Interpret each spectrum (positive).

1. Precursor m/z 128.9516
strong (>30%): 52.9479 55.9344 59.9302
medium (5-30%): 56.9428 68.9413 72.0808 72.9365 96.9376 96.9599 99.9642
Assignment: Reads as inorganic or metal-containing ion. (p = 0.80).

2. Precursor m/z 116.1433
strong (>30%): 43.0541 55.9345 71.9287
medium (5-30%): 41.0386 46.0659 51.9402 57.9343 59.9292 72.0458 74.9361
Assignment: Ion C7H18N+, likely [M+H]+ of C7H17N; structure open. Some main peaks are unassigned, so the spectrum may be mixed.

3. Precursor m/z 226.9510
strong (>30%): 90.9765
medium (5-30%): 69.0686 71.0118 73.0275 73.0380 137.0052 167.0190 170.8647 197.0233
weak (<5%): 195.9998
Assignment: Unknown.

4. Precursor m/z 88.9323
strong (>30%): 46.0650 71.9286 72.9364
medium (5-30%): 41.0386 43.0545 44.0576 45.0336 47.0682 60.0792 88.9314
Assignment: Reads as iron adduct ion (FeHO2+). (p = 0.97).

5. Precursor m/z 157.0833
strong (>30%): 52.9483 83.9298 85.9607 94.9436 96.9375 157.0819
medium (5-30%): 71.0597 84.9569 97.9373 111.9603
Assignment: Reads as inorganic or metal-containing ion. This scan alone may not settle the call. (p = 0.78).

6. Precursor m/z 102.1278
strong (>30%): 46.0654 [C2H8N+ loss of C4H8] 58.0653 [C3H8N+ loss of C3H8] 74.0968 [C4H12N+ loss of C2H4] 102.1280 [precursor]
medium (5-30%): 41.0391 [C3H5+ loss of C3H11N] 44.0497 [C2H6N+ loss of C4H10] 46.0291 57.0696 [C4H9+ loss of C2H7N] 72.0815 [C4H10N+ loss of C2H6] 74.0606
Assignment: Likely Triethylamine, CCN(CC)CC (C6H15N, [M+H]+). Class: Organonitrogen compounds. (p = 0.80).
Candidates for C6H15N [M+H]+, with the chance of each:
- 0.80 Triethylamine, CCN(CC)CC
- 0.20 not listed

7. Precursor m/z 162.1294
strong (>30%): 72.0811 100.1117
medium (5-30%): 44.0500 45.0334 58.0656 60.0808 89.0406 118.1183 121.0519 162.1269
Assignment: Low-mass fragments fit 100.1117 C6H14N+, 72.0811 C4H10N+, 60.0808 C3H10N+, 58.0656 C3H8N+, 44.0500 C2H6N+.

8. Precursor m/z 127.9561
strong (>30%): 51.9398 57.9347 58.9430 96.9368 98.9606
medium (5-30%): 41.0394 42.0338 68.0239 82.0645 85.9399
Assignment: Reads as inorganic or metal-containing ion. (p = 0.80).

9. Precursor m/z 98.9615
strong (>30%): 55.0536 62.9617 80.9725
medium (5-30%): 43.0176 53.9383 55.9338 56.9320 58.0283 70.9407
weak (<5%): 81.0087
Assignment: Reads as inorganic or metal-containing ion. (p = 0.80).

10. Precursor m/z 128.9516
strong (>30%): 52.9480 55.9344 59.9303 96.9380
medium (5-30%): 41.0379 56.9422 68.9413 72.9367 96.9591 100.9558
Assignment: Reads as inorganic or metal-containing ion. (p = 0.80).

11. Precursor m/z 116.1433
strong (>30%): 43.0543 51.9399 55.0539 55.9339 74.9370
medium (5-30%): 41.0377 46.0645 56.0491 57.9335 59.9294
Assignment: Ion C7H18N+, likely [M+H]+ of C7H17N; structure open.

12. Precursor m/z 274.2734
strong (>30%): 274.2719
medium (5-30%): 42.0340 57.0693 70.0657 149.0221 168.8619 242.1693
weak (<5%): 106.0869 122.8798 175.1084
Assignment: Best ion formula, uncertain: C16H36NO2+.

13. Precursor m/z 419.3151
strong (>30%): 57.0694 [C4H9+] 71.0851 [C5H11+] 85.1012 [C6H13+] 149.0217
medium (5-30%): 46.0649 90.9741 237.0777 271.1401 282.2552 387.2350
Assignment: [M+H]+ of C26H42O4; a weak lead is Diisononyl phthalate, CC(C)CCCCCCOC(=O)c1ccccc1C(=O)OCCCCCCC(C)C or something close to it. This scan alone may not settle the call. (p = 0.66).
Candidates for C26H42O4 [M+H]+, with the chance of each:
- 0.66 Diisononyl phthalate, CC(C)CCCCCCOC(=O)c1ccccc1C(=O)OCCCCCCC(C)C
- 0.07 Bis(3,5,5-trimethylhexyl) phthalate, CC(CCOC(=O)c1ccccc1C(=O)OCCC(C)CC(C)(C)C)CC(C)(C)C
- 0.27 not listed

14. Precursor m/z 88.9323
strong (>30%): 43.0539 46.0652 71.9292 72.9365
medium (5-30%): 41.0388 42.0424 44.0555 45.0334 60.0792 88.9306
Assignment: Reads as iron adduct ion (FeHO2+). (p = 0.97).

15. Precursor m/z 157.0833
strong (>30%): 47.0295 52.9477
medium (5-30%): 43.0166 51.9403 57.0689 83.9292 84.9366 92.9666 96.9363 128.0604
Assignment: Reads as inorganic or metal-containing ion. (p = 0.80).

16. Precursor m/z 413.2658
strong (>30%): 301.1402 [C16H22NaO4+] 302.1452 413.2670 [precursor]
medium (5-30%): 71.0853 [C5H11+] 100.1088 189.0153 [C8H6NaO4+] 307.8064 311.8460 353.1964 369.3502
Assignment: [M+Na]+ of C24H38O4; a weak lead is Diisooctyl phthalate, CC(C)CCCCCOC(=O)c1ccccc1C(=O)OCCCCCC(C)C or something close to it. Class: Benzene and substituted derivatives. (p = 0.57).
Candidates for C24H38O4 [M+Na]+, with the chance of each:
- 0.30 Dioctyl Phthalate, CCCCCCCCOC(=O)c1ccccc1C(=O)OCCCCCCCC
- 0.10 Diisooctyl phthalate, CC(C)CCCCCOC(=O)c1ccccc1C(=O)OCCCCCC(C)C
- 0.04 CCCCCCC(C)OC(=O)c1ccccc1C(=O)OC(C)CCCCCC
- 0.04 2-O-(2-ethylhexyl) 1-O-octyl benzene-1,2-dicarboxylate, CCCCCCCCOC(=O)c1ccccc1C(=O)OCC(CC)CCCC
- 0.52 not listed

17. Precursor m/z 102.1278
strong (>30%): 46.0650 [C2H8N+ loss of C4H8] 58.0652 [C3H8N+ loss of C3H8] 74.0962 [C4H12N+ loss of C2H4] 102.1267 [precursor]
medium (5-30%): 41.0389 [C3H5+ loss of C3H11N] 44.0501 [C2H6N+ loss of C4H10] 57.0698 [C4H9+ loss of C2H7N] 72.0806 [C4H10N+ loss of C2H6] 87.0683
weak (<5%): 72.9380
Assignment: Likely Triethylamine, CCN(CC)CC (C6H15N, [M+H]+). Class: Organonitrogen compounds. (p = 0.80).
Candidates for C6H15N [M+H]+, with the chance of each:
- 0.80 Triethylamine, CCN(CC)CC
- 0.20 not listed

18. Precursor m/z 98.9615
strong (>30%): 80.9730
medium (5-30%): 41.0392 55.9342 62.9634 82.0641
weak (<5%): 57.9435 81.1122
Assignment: Reads as inorganic or metal-containing ion. (p = 0.80).

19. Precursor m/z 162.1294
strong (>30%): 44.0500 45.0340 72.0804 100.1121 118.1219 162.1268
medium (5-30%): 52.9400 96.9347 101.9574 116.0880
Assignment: Mass differences fit C2H6O to 116.0880. Low-mass fragments fit 100.1121 C6H14N+, 72.0804 C4H10N+, 44.0500 C2H6N+.

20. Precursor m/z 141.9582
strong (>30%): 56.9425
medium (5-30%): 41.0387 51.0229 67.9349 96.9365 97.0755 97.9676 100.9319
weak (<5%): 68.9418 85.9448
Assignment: Reads as inorganic or metal-containing ion. (p = 0.80).

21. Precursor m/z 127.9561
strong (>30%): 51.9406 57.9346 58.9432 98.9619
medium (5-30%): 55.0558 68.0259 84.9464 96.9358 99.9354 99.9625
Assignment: Reads as inorganic or metal-containing ion. (p = 0.80).

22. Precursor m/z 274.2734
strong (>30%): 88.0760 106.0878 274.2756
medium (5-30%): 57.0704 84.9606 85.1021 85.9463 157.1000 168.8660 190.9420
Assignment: Low-mass fragments fit 88.0760 C4H10NO+, 57.0704 C4H9+.

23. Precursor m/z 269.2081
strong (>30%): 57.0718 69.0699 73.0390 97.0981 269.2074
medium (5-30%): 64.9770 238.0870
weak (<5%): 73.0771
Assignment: Low-mass fragments fit 69.0699 C5H9+.

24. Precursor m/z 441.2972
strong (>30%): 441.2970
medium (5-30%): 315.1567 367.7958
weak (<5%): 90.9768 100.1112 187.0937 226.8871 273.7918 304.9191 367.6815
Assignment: Ion C26H42NaO4+, likely [M+Na]+ of C26H42O4; structure open.

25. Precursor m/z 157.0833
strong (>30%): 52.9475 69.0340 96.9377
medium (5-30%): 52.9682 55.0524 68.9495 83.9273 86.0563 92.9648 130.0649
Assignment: Reads as inorganic or metal-containing ion. (p = 0.80).

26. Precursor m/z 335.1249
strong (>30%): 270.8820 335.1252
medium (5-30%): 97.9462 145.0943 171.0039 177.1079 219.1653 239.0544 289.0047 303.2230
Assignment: Best ion formula, uncertain: C19H20NaO4+.

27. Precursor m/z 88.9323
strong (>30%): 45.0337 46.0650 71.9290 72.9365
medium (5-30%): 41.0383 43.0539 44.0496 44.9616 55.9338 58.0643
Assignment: Reads as iron adduct ion (FeHO2+). (p = 0.97).

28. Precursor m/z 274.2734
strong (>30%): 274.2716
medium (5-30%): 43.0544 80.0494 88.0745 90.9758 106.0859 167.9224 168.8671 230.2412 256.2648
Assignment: The ion is C16H36NO2+.

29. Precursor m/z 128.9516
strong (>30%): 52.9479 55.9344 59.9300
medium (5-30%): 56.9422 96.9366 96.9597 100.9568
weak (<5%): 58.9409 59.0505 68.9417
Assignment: Reads as inorganic or metal-containing ion. (p = 0.80).

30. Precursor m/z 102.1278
strong (>30%): 46.0651 [C2H8N+ loss of C4H8] 58.0650 [C3H8N+ loss of C3H8] 74.0962 [C4H12N+ loss of C2H4] 102.1277 [precursor]
medium (5-30%): 41.0390 [C3H5+ loss of C3H11N] 44.0502 [C2H6N+ loss of C4H10] 57.0697 [C4H9+ loss of C2H7N] 72.0808 [C4H10N+ loss of C2H6]
weak (<5%): 86.0593 87.0673
Assignment: Likely Triethylamine, CCN(CC)CC (C6H15N, [M+H]+). Class: Organonitrogen compounds. (p = 0.80).
Candidates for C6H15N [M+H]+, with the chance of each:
- 0.80 Triethylamine, CCN(CC)CC
- 0.20 not listed

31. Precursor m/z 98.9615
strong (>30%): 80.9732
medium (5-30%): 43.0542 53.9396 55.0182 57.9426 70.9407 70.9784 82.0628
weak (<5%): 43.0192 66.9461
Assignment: Reads as inorganic or metal-containing ion. (p = 0.80).

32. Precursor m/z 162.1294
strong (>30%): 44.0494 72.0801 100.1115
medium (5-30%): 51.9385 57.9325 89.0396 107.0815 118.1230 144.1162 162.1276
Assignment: Low-mass fragments fit 100.1115 C6H14N+, 72.0801 C4H10N+, 44.0494 C2H6N+.

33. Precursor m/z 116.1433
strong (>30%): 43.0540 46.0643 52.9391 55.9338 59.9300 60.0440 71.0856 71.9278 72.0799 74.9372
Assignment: Ion C7H18N+, likely [M+H]+ of C7H17N; structure open. Some main peaks are unassigned, so the spectrum may be mixed.

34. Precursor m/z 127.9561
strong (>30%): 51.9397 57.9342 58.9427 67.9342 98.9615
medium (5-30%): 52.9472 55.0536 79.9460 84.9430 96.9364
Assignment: Reads as inorganic or metal-containing ion. (p = 0.80).

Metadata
Organism: Homo sapiens
MS platform: 6545 Q-TOF LC/MS
Title: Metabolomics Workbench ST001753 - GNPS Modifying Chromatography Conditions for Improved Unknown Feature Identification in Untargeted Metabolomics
Tags: GNPS
